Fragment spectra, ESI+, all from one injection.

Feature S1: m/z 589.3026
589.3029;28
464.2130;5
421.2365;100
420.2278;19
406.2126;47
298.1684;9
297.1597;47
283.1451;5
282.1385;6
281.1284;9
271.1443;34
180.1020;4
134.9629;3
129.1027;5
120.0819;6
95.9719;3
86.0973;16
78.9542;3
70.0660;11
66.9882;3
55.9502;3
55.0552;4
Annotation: Ion C33H41N4O6+, likely [M+H]+ of C33H40N4O6; structure open. Confidence 0.72. tR 3.3 min.
Assigned peaks: 70.0660 = C4H8N+ | 86.0973 = C5H12N+ | 120.0819 = C8H10N+ | 129.1027 = C6H13N2O+ | 271.1443 = C16H19N2O2+ | 281.1284 = C17H17N2O2+ | 283.1451 = C17H19N2O2+ | 297.1597 = C18H21N2O2+ | 406.2126 = C24H28N3O3+ | 420.2278 = C25H30N3O3+ | 421.2365 = C25H31N3O3+• | 589.3029 = precursor
Structure candidates for C33H40N4O6 [M+H]+, most likely first: C=CC1=C(C)C(CC2=NC(=Cc3[nH]c(CC4NC(=O)C(C)=C4CC)c(C)c3CCC(=O)O)C(CCC(=O)O)=C2C)NC1=O 0.15 | not listed 0.85

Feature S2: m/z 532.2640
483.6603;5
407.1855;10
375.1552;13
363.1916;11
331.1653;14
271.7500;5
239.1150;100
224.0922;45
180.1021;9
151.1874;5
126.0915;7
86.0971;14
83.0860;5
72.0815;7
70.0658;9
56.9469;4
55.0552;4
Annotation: Low-mass fragments fit 126.0915 C7H12NO+, 86.0971 C5H12N+, 72.0815 C4H10N+, 70.0658 C4H8N+. tR 3.3 min.

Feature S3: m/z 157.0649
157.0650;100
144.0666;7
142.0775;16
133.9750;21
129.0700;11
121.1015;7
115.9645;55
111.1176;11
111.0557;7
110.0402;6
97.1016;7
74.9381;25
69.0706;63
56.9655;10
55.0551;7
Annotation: Tentative composition C11H9O+. Possibly formed in the source. tR 3.3 min.

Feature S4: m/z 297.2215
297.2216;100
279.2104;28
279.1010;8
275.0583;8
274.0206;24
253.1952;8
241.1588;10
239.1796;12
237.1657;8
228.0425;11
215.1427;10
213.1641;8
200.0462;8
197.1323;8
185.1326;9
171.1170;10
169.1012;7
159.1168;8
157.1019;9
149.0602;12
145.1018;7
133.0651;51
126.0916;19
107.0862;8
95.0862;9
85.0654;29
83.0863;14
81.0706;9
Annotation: Tentative composition C21H29O+. Confidence 0.84. tR 3.3 min.
Assigned peaks: 81.0706 = C6H9+ | 83.0863 = C6H11+ | 85.0654 = C5H9O+ | 95.0862 = C7H11+ | 107.0862 = C8H11+ | 133.0651 = C9H9O+ | 145.1018 = C11H13+ | 157.1019 = C12H13+ | 159.1168 = C12H15+ | 169.1012 = C13H13+ | 171.1170 = C13H15+ | 185.1326 = C14H17+ | 197.1323 = C15H17+ | 213.1641 = C16H21+ (C5H8O lost) | 215.1427 = C15H19O+ (C6H10 lost) | 239.1796 = C18H23+ (C3H6O lost) | 241.1588 = C17H21O+ (C4H8 lost) | 253.1952 = C19H25+ (C2H4O lost) | 279.2104 = C21H27+ (H2O lost) | 297.2216 = precursor
Structure candidates, most likely first: 7-Dehydropregnenolone, CC(=O)C1CCC2C3=CC=C4CC(O)CCC4(C)C3CCC12C as [M+H-H2O]+ 0.30 | CC(=O)C1CCC2C3=CC=C4C=CCCC4(C)C3CCC12C as [M+H]+ 0.12 | CC(=O)C1CCC2C3=CC=C4CCCC(O)C4(C)C3CCC12C as [M+H-H2O]+ 0.04 | not listed 0.54

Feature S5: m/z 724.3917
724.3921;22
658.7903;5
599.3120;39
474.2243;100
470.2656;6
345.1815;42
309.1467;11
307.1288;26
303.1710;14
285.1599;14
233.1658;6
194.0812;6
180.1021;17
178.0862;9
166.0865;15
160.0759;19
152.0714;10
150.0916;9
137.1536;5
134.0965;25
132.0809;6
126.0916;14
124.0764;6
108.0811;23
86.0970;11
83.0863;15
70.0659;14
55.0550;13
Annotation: Tentative composition C38H54N5O9+. Confidence 0.50. tR 3.3 min.
Assigned peaks: 55.0550 = C4H7+ | 70.0659 = C4H8N+ | 83.0863 = C6H11+ | 86.0970 = C5H12N+ | 108.0811 = C7H10N+ | 124.0764 = C7H10NO+ | 126.0916 = C7H12NO+ | 132.0809 = C9H10N+ | 134.0965 = C9H12N+ | 150.0916 = C9H12NO+ | 152.0714 = C8H10NO2+ | 160.0759 = C10H10NO+ | 166.0865 = C9H12NO2+ | 178.0862 = C10H12NO2+ | 180.1021 = C10H14NO2+ | 194.0812 = C10H12NO3+ | 233.1658 = C14H21N2O+ | 285.1599 = C17H21N2O2+ | 303.1710 = C17H23N2O3+ | 307.1288 = C15H19N2O5+ | 345.1815 = C19H25N2O4+ | 470.2656 = C26H36N3O5+ | 474.2243 = C24H32N3O7+ | 599.3120 = C36H43N2O6+ | 724.3921 = precursor

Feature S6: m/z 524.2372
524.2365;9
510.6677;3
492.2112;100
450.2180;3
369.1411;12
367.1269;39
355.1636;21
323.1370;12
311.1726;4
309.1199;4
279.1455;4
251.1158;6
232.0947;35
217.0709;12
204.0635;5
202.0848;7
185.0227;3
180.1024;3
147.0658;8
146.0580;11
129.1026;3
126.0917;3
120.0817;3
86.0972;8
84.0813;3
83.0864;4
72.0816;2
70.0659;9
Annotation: Neutral losses: CH4O to 492.2112. Low-mass fragments fit 147.0658 C6H11O4+, 86.0972 C5H12N+, 70.0659 C4H8N+. tR 3.3 min.

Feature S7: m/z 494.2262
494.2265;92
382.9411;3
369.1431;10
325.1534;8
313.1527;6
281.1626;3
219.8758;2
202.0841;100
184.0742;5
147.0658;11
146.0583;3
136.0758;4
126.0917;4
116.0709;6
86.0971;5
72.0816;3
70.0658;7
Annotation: Tentative composition C25H33N3NaO6+. Another ion of the same compound would help confirm this. Confidence 0.53. tR 3.3 min.
Assigned peaks: 70.0658 = C4H8N+ | 86.0971 = C5H12N+ | 116.0709 = C5H10NO2+ | 126.0917 = C7H12NO+ | 136.0758 = C8H10NO+ | 147.0658 = C6H11O4+ | 184.0742 = C10H11NNaO+ | 202.0841 = C10H13NNaO2+ | 313.1527 = C16H22N2NaO3+ | 325.1534 = C17H22N2NaO3+ | 369.1431 = C18H22N2NaO5+ | 494.2265 = precursor

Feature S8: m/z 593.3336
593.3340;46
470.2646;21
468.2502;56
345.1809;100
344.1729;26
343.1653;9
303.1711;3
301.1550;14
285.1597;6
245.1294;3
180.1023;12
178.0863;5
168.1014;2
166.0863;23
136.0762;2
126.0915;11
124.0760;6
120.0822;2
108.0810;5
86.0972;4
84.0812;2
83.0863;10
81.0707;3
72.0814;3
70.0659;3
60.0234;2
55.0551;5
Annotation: [M+H]+ of C33H44N4O6; best candidate, uncertain: Urobilinogen, CCC1=C(C)C(Cc2[nH]c(Cc3[nH]c(CC4NC(=O)C(C)=C4CC)c(C)c3CCC(=O)O)c(CCC(=O)O)c2C)NC1=O. Confidence 0.53. tR 3.3 min.
Assigned peaks: 55.0551 = C4H7+ | 83.0863 = C6H11+ | 108.0810 = C7H10N+ | 124.0760 = C7H10NO+ | 126.0915 = C7H12NO+ | 166.0863 = C9H12NO2+ | 178.0863 = C10H12NO2+ | 180.1023 = C10H14NO2+ | 285.1597 = C17H21N2O2+ | 301.1550 = C17H21N2O3+ | 343.1653 = C19H23N2O4+ | 344.1729 = C19H24N2O4+• | 345.1809 = C19H25N2O4+ | 468.2502 = C26H34N3O5+ | 470.2646 = C26H36N3O5+ | 593.3340 = precursor
Structure candidates for C33H44N4O6 [M+H]+, most likely first: Urobilinogen, CCC1=C(C)C(Cc2[nH]c(Cc3[nH]c(CC4NC(=O)C(C)=C4CC)c(C)c3CCC(=O)O)c(CCC(=O)O)c2C)NC1=O 0.53 | not listed 0.47

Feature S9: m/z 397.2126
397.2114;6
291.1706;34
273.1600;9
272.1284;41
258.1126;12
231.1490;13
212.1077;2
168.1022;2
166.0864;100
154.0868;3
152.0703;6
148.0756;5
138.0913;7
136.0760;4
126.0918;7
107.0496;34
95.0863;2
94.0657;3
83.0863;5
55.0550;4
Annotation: Tentative composition C23H29N2O4+. Confidence 0.61. tR 3.3 min.
Assigned peaks: 83.0863 = C6H11+ | 107.0496 = C7H7O+ | 126.0918 = C7H12NO+ | 138.0913 = C8H12NO+ | 148.0756 = C9H10NO+ | 152.0703 = C8H10NO2+ | 166.0864 = C9H12NO2+ | 231.1490 = C14H19N2O+ | 258.1126 = C15H16NO3+ | 272.1284 = C16H18NO3+ | 273.1600 = C16H21N2O2+ | 291.1706 = C16H23N2O3+ | 397.2114 = precursor

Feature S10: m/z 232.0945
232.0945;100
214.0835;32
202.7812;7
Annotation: Ion formula C11H15NNaO3+; adduct and structure open. Another ion of the same compound would help confirm this. tR 3.3 min.

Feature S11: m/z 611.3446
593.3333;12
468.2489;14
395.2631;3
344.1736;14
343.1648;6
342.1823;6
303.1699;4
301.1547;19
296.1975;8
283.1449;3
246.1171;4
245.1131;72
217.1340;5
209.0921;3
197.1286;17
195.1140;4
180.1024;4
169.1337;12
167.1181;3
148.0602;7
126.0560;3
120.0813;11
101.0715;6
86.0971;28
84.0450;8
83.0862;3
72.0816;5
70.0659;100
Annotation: Ion C33H47N4O7+, likely [M+H]+ of C33H46N4O7; structure open. Likely class: Tetrapyrroles and derivatives. A better scan would help confirm this. Confidence 0.82. tR 3.3 min.
Assigned peaks: 70.0659 = C4H8N+ | 72.0816 = C4H10N+ | 84.0450 = C4H6NO+ | 86.0971 = C5H12N+ | 101.0715 = C4H9N2O+ | 120.0813 = C8H10N+ | 148.0602 = C5H10NO4+ | 169.1337 = C9H17N2O+ | 195.1140 = C10H15N2O2+ | 197.1286 = C10H17N2O2+ | 217.1340 = C13H17N2O+ | 245.1131 = C10H17N2O5+ | 296.1975 = C15H26N3O3+ | 301.1547 = C17H21N2O3+ | 342.1823 = C19H24N3O3+ | 343.1648 = C19H23N2O4+ | 344.1736 = C19H24N2O4+• | 468.2489 = C26H34N3O5+ | 593.3333 = C33H45N4O6+ (H2O lost)

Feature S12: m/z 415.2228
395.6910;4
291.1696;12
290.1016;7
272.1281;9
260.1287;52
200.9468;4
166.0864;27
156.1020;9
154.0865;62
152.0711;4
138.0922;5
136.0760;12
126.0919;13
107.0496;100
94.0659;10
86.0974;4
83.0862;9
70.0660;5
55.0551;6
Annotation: Ion C23H31N2O5+, likely [M+H]+ of C23H30N2O5; structure open. Confidence 0.80. tR 3.4 min.
Assigned peaks: 55.0551 = C4H7+ | 70.0660 = C4H8N+ | 83.0862 = C6H11+ | 86.0974 = C5H12N+ | 94.0659 = C6H8N+ | 107.0496 = C7H7O+ | 126.0919 = C7H12NO+ | 136.0760 = C8H10NO+ | 138.0922 = C8H12NO+ | 154.0865 = C8H12NO2+ | 156.1020 = C8H14NO2+ | 166.0864 = C9H12NO2+ | 260.1287 = C15H18NO3+ | 272.1281 = C16H18NO3+

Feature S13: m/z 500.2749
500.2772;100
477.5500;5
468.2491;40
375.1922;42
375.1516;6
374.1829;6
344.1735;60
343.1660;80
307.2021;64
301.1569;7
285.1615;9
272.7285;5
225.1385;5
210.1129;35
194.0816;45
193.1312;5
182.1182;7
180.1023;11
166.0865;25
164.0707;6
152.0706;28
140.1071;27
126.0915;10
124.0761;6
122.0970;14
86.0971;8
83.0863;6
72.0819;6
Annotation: Tentative composition C27H38N3O6+. Confidence 0.60. tR 3.4 min.
Assigned peaks: 72.0819 = C4H10N+ | 83.0863 = C6H11+ | 86.0971 = C5H12N+ | 122.0970 = C8H12N+ | 124.0761 = C7H10NO+ | 126.0915 = C7H12NO+ | 140.1071 = C8H14NO+ | 152.0706 = C8H10NO2+ | 164.0707 = C9H10NO2+ | 166.0865 = C9H12NO2+ | 180.1023 = C10H14NO2+ | 182.1182 = C10H16NO2+ | 194.0816 = C10H12NO3+ | 210.1129 = C11H16NO3+ | 225.1385 = C15H17N2+ | 285.1615 = C17H21N2O2+ | 307.2021 = C17H27N2O3+ | 343.1660 = C19H23N2O4+ | 344.1735 = C19H24N2O4+• | 375.1922 = C20H27N2O5+ | 468.2491 = C26H34N3O5+ (CH4O lost) | 500.2772 = precursor

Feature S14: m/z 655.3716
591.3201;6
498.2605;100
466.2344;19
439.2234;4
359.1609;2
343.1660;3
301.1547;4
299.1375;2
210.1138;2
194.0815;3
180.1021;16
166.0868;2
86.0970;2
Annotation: Tentative composition C35H51N4O8+. Confidence 0.70. tR 3.4 min.
Assigned peaks: 180.1021 = C10H14NO2+ | 301.1547 = C17H21N2O3+ | 466.2344 = C26H32N3O5+ | 498.2605 = C27H36N3O6+ | 591.3201 = C33H43N4O6+ (C2H8O2 lost)

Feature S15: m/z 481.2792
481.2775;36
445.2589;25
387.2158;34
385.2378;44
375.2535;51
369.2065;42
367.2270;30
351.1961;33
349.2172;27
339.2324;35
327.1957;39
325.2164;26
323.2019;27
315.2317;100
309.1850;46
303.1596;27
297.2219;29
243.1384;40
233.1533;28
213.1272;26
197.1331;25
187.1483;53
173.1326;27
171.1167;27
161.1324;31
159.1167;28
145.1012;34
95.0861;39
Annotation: Tentative composition C26H41O8+. Confidence 0.76. tR 3.4 min.
Assigned peaks: 95.0861 = C7H11+ | 145.1012 = C11H13+ | 159.1167 = C12H15+ | 161.1324 = C12H17+ | 171.1167 = C13H15+ | 173.1326 = C13H17+ | 187.1483 = C14H19+ | 197.1331 = C15H17+ | 213.1272 = C15H17O+ | 243.1384 = C16H19O2+ | 297.2219 = C21H29O+ | 303.1596 = C18H23O4+ | 315.2317 = C21H31O2+ | 339.2324 = C23H31O2+ | 349.2172 = C24H29O2+ | 351.1961 = C23H27O3+ | 367.2270 = C24H31O3+ | 369.2065 = C23H29O4+ | 375.2535 = C23H35O4+ | 385.2378 = C24H33O4+ (C2H8O4 lost) | 445.2589 = C26H37O6+ (2 H2O lost) | 481.2775 = precursor

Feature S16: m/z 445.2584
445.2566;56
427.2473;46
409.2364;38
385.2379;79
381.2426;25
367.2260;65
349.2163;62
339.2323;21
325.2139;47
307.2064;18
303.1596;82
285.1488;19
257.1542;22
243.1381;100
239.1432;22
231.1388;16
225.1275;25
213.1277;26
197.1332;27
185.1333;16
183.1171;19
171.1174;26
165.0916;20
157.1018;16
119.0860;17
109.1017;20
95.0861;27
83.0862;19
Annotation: Neutral losses: C2H4O2 to 385.2379, CH2O2 + H2O to 381.2426. Low-mass fragments fit 171.1174 C13H15+, 157.1018 C12H13+, 119.0860 C9H11+, 109.1017 C8H13+, 95.0861 C7H11+, 83.0862 C6H11+. tR 3.4 min.

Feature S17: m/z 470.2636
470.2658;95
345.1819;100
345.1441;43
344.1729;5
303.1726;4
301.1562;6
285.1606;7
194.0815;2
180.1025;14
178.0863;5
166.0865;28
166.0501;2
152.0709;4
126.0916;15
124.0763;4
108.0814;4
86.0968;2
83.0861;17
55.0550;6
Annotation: Low-mass fragments fit 126.0916 C7H12NO+, 83.0861 C6H11+, 55.0550 C4H7+. tR 3.5 min.

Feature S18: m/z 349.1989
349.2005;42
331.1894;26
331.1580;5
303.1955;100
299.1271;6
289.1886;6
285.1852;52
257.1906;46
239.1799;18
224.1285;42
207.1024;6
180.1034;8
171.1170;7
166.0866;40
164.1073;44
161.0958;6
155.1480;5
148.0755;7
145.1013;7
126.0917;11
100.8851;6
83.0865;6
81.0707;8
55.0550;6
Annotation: Tentative composition C20H29O5+. Confidence 0.58. tR 3.5 min.
Assigned peaks: 55.0550 = C4H7+ | 81.0707 = C6H9+ | 83.0865 = C6H11+ | 145.1013 = C11H13+ | 161.0958 = C11H13O+ | 171.1170 = C13H15+ | 207.1024 = C12H15O3+ | 239.1799 = C18H23+ | 257.1906 = C18H25O+ (C2H4O4 lost) | 285.1852 = C19H25O2+ (CH2O2 + H2O lost) | 303.1955 = C19H27O3+ (CH2O2 lost) | 349.2005 = precursor
Structure candidates for C20H28O5 [M+H]+, most likely first: Gibberellin A53, C=C1CC23CC1(O)CCC2C1(C)CCCC(C)(C(=O)O)C1C3C(=O)O 0.32 | C=C1C(=O)OC23CCC4C(C)(C(=O)O)CCCC4(C)C2CCC1(O)C3 0.15 | C=C1CC23CCC1(O)CC2C1(C)CCCC(C)(C(=O)O)C1C3C(=O)O 0.04 | not listed 0.49

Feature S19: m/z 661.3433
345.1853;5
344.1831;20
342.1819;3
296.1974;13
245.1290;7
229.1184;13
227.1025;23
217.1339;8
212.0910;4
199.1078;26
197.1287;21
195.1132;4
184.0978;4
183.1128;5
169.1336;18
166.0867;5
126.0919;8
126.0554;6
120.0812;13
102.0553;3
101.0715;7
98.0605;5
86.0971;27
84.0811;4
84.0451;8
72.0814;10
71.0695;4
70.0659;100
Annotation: Low-mass fragments fit 126.0919 C7H12NO+, 126.0554 C6H8NO2+, 120.0812 C8H10N+, 101.0715 C4H9N2O+, 86.0971 C5H12N+, 84.0451 C4H6NO+, 72.0814 C4H10N+, 70.0659 C4H8N+. Commonly read as 86.0971 (leucine or isoleucine immonium), 70.0659 (proline immonium), though other structures fit. tR 3.5 min.

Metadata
Source: Homo sapiens
MS platform: Q Exactive
Sample metadata: clinical group: rheumatoid arthritis; extract: methanol-water (1:1); material: feces; time: visit T1; method: C18 reverse phase, ESI positive, Q Exactive; treatment: anti-inflammatory diet
Dataset: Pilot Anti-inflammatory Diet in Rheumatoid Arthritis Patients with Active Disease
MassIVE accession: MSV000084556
